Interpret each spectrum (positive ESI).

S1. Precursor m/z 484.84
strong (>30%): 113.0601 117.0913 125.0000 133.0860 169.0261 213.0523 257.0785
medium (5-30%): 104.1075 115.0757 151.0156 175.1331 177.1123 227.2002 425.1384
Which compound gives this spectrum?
Small ions: 117.0913 C6H13O2+, 115.0757 C6H11O2+, 113.0601 C6H9O2+, 104.1075 C5H14NO+. No formula scored well. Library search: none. It comes off at 35.4 min.

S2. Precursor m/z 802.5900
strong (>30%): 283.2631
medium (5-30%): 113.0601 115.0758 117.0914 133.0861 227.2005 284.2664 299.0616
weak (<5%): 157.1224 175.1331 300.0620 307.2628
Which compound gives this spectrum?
Small ions: 117.0914 C6H13O2+, 115.0758 C6H11O2+, 113.0601 C6H9O2+. No formula scored well. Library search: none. It comes off at 35.4 min.

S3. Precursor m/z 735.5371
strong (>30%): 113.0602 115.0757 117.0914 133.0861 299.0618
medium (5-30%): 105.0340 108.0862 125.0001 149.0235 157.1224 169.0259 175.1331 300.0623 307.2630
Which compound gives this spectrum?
Small ions: 117.0914 C6H13O2+, 115.0757 C6H11O2+, 113.0602 C6H9O2+. No formula scored well. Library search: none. It comes off at 35.4 min.

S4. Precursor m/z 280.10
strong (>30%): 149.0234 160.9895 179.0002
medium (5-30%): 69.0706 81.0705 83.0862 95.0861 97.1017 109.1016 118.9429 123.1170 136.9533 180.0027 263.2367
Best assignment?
Small ions: 123.1170 C9H15+, 109.1016 C8H13+, 97.1017 C7H13+, 95.0861 C7H11+, 83.0862 C6H11+, 81.0705 C6H9+, 69.0706 C5H9+. No formula scored well. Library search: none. It comes off at 35.4 min.

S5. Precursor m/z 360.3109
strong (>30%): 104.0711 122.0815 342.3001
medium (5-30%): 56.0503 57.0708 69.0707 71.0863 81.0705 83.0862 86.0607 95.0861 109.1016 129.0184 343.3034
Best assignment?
Small ions: 122.0815 C4H12NO3+, 109.1016 C8H13+, 104.0711 C4H10NO2+, 95.0861 C7H11+, 86.0607 C4H8NO+, 83.0862 C6H11+, 81.0705 C6H9+, 71.0863 C5H11+, 69.0707 C5H9+, 57.0708 C4H9+, 56.0503 C3H6N+. No formula scored well. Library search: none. It comes off at 35.4 min.

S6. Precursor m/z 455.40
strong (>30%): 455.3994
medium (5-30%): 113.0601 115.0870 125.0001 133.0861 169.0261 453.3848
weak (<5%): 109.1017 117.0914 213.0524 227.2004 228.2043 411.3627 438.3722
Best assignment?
Small ions: 117.0914 C6H13O2+, 115.0870 C5H11N2O+, 113.0601 C6H9O2+, 109.1017 C8H13+. No formula scored well. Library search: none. It comes off at 35.4 min.

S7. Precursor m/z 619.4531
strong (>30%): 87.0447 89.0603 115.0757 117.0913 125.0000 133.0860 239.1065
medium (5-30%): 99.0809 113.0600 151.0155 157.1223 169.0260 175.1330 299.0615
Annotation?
Small ions: 117.0913 C6H13O2+, 115.0757 C6H11O2+, 113.0600 C6H9O2+, 99.0809 C6H11O+, 89.0603 C4H9O2+, 87.0447 C4H7O2+. No formula scored well. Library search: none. It comes off at 35.4 min.

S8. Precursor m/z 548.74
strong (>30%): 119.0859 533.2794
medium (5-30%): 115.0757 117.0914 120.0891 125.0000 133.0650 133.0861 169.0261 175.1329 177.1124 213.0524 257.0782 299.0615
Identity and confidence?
Small ions: 119.0859 C9H11+, 117.0914 C6H13O2+, 115.0757 C6H11O2+. No formula scored well. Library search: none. It comes off at 35.4 min.

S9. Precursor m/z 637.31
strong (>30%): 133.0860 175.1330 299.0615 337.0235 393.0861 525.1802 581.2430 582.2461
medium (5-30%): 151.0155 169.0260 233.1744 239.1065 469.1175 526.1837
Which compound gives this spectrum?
No formula scored well. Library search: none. It comes off at 35.4 min.

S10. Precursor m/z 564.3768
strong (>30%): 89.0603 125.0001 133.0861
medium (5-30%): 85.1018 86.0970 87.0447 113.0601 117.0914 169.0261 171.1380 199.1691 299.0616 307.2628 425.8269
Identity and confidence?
Small ions: 117.0914 C6H13O2+, 113.0601 C6H9O2+, 89.0603 C4H9O2+, 87.0447 C4H7O2+, 86.0970 C5H12N+, 85.1018 C6H13+. No formula scored well. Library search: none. It comes off at 35.4 min.

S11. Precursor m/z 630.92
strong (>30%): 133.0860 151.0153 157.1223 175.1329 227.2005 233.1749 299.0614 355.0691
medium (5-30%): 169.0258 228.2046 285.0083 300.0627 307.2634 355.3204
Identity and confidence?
Small ions: 169.0258 C6H5N2O4+. No formula scored well. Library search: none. It comes off at 35.4 min.

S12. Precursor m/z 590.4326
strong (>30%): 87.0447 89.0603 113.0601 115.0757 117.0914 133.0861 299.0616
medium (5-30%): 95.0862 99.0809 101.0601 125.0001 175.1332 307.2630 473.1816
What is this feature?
Small ions: 117.0914 C6H13O2+, 115.0757 C6H11O2+, 113.0601 C6H9O2+, 101.0601 C5H9O2+, 99.0809 C6H11O+, 95.0862 C7H11+, 89.0603 C4H9O2+, 87.0447 C4H7O2+. No formula scored well. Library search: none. It comes off at 35.4 min.

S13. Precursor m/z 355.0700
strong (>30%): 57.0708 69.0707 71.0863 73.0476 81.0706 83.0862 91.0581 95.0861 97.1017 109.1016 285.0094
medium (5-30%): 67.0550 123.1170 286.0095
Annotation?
Small ions: 123.1170 C9H15+, 109.1016 C8H13+, 97.1017 C7H13+, 95.0861 C7H11+, 83.0862 C6H11+, 81.0706 C6H9+, 71.0863 C5H11+, 69.0707 C5H9+, 67.0550 C5H7+, 57.0708 C4H9+. No formula scored well. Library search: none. It comes off at 35.4 min.

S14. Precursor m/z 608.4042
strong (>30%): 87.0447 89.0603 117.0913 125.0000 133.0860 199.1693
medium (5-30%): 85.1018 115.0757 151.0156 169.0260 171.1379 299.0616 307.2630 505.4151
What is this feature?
Small ions: 117.0913 C6H13O2+, 115.0757 C6H11O2+, 89.0603 C4H9O2+, 87.0447 C4H7O2+, 85.1018 C6H13+. No formula scored well. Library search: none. It comes off at 35.4 min.

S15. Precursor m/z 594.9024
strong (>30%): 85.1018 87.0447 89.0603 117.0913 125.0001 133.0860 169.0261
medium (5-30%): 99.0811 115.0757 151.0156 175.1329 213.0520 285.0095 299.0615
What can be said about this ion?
Small ions: 117.0913 C6H13O2+, 115.0757 C6H11O2+, 99.0811 C6H11O+, 89.0603 C4H9O2+, 87.0447 C4H7O2+, 85.1018 C6H13+. No formula scored well. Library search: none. It comes off at 35.5 min.

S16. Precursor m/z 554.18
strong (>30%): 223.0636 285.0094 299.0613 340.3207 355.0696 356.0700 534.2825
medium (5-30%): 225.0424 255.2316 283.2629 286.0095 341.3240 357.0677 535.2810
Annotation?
Likely siloxane background ion. Estimated probability 0.95. It comes off at 35.5 min.

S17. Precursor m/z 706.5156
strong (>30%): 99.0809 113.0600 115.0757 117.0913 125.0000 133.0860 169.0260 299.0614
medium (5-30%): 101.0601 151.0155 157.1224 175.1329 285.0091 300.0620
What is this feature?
Small ions: 117.0913 C6H13O2+, 115.0757 C6H11O2+, 113.0600 C6H9O2+, 101.0601 C5H9O2+, 99.0809 C6H11O+. No formula scored well. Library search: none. It comes off at 35.5 min.

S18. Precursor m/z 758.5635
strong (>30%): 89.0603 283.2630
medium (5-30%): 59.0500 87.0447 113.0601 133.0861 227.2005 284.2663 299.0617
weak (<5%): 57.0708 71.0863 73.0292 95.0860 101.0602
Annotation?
Small ions: 113.0601 C6H9O2+, 89.0603 C4H9O2+, 87.0447 C4H7O2+, 59.0500 C3H7O+. No formula scored well. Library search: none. It comes off at 35.5 min.

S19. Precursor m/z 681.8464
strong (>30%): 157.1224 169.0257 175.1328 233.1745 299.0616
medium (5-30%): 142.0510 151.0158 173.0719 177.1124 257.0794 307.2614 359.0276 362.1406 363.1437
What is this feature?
Small ions: 169.0257 C6H5N2O4+, 142.0510 C6H8NO3+. No formula scored well. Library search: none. It comes off at 35.5 min.

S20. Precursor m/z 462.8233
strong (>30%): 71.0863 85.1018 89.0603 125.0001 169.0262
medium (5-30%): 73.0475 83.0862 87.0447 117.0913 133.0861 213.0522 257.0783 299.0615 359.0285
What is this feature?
Small ions: 117.0913 C6H13O2+, 89.0603 C4H9O2+, 87.0447 C4H7O2+, 85.1018 C6H13+, 83.0862 C6H11+, 71.0863 C5H11+. No formula scored well. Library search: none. It comes off at 35.5 min.

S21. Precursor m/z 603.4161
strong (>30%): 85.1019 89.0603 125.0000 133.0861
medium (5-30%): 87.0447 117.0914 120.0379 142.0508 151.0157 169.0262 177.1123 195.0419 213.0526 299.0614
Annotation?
Small ions: 142.0508 C6H8NO3+, 117.0914 C6H13O2+, 89.0603 C4H9O2+, 87.0447 C4H7O2+, 85.1019 C6H13+. No formula scored well. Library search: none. It comes off at 35.5 min.

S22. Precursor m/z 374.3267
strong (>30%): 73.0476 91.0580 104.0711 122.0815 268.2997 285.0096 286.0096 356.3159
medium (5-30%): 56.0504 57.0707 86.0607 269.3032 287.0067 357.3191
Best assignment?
Small ions: 122.0815 C4H12NO3+, 104.0711 C4H10NO2+, 86.0607 C4H8NO+, 57.0707 C4H9+. No formula scored well. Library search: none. It comes off at 35.5 min.

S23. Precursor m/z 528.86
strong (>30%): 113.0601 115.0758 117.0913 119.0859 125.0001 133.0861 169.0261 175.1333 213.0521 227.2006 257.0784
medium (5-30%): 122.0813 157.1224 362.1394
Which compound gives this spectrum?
Small ions: 122.0813 C4H12NO3+, 119.0859 C9H11+, 117.0913 C6H13O2+, 115.0758 C6H11O2+, 113.0601 C6H9O2+. No formula scored well. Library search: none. It comes off at 35.5 min.

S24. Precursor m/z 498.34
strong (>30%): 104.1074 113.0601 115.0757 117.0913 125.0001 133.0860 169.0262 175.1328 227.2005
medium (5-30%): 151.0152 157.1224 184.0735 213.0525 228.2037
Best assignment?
Small ions: 117.0913 C6H13O2+, 115.0757 C6H11O2+, 113.0601 C6H9O2+, 104.1074 C5H14NO+. No formula scored well. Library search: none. It comes off at 35.5 min.

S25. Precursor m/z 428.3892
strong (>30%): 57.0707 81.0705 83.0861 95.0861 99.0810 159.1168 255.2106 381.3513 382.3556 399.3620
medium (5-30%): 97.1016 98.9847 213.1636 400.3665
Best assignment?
Small ions: 99.0810 C6H11O+, 97.1016 C7H13+, 95.0861 C7H11+, 83.0861 C6H11+, 81.0705 C6H9+, 57.0707 C4H9+. No formula scored well. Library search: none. It comes off at 35.5 min.

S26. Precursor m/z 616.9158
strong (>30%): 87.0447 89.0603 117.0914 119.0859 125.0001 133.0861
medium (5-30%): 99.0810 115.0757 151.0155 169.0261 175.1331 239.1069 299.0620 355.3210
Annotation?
Small ions: 119.0859 C9H11+, 117.0914 C6H13O2+, 115.0757 C6H11O2+, 99.0810 C6H11O+, 89.0603 C4H9O2+, 87.0447 C4H7O2+. No formula scored well. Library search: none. It comes off at 35.5 min.

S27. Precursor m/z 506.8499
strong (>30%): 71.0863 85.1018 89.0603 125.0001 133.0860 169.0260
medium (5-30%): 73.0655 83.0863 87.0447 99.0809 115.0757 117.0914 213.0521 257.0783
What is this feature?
Small ions: 117.0914 C6H13O2+, 115.0757 C6H11O2+, 99.0809 C6H11O+, 89.0603 C4H9O2+, 87.0447 C4H7O2+, 85.1018 C6H13+, 83.0863 C6H11+, 73.0655 C4H9O+, 71.0863 C5H11+. No formula scored well. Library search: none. It comes off at 35.5 min.

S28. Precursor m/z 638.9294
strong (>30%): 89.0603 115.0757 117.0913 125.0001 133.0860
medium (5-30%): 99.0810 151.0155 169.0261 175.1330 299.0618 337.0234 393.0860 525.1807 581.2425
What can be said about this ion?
Small ions: 117.0913 C6H13O2+, 115.0757 C6H11O2+, 99.0810 C6H11O+, 89.0603 C4H9O2+. No formula scored well. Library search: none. It comes off at 35.5 min.

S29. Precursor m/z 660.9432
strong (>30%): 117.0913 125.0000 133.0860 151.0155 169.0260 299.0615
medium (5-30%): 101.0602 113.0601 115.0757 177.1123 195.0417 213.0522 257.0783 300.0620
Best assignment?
Small ions: 117.0913 C6H13O2+, 115.0757 C6H11O2+, 113.0601 C6H9O2+, 101.0602 C5H9O2+. No formula scored well. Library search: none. It comes off at 35.5 min.

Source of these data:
Organism: Theonella swinhoei
MS platform: Q Exactive
Study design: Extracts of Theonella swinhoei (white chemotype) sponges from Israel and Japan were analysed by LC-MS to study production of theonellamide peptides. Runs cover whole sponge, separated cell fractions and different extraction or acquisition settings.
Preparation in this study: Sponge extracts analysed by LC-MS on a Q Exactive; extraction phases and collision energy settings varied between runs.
Study: Theonella swinhoei (white chemotype)
